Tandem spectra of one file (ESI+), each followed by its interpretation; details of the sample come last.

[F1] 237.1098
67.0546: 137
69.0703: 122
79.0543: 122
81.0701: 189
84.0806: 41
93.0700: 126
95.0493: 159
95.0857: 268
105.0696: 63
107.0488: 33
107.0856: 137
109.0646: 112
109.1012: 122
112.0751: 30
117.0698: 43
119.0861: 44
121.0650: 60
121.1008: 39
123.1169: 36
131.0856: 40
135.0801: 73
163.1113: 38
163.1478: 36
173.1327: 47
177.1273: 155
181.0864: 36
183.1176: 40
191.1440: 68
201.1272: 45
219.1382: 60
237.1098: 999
Small ions: 107.0856 C8H11+, 95.0857 C7H11+, 95.0493 C6H7O+, 81.0701 C6H9+, 67.0546 C5H7+. Elutes at 3.6 min.

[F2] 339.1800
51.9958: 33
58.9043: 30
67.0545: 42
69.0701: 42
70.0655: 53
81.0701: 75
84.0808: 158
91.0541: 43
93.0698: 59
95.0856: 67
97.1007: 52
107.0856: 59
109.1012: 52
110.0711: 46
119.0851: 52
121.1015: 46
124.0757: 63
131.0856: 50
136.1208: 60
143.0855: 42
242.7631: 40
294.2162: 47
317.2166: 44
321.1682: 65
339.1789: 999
Small ions: 124.0757 C7H10NO+, 107.0856 C8H11+, 95.0856 C7H11+, 84.0808 C5H10N+, 81.0701 C6H9+. Elutes at 3.6 min.

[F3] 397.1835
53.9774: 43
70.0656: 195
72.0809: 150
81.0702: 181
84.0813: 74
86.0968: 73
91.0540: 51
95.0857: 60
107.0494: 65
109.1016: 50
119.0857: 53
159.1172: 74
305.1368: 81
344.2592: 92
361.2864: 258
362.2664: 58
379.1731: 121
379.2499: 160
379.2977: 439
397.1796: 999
Losses from the precursor: H2O to 379.1731. Small ions: 159.1172 C12H15+, 84.0813 C5H10N+, 81.0702 C6H9+, 72.0809 C4H10N+, 70.0656 C4H8N+. Elutes at 3.6 min.

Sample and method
Organism or sample type: Mus musculus
Instrument: Q Exactive
Study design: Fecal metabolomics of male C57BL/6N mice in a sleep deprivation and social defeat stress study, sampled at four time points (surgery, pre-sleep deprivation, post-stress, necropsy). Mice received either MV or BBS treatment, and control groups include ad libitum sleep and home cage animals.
Treatment: MV
Time: post stress
Latitude and longitude as deposited: 42.06 N, 87.67 W
Method: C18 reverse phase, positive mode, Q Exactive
Material: stool
Strain: C57BL/6N
Extract: methanol-water (1:1)
Sleep: sleep deprivation
Title: ONR Primary - Stool
Keywords: sleep, GNPS, ONR, Stool, Metabolomics
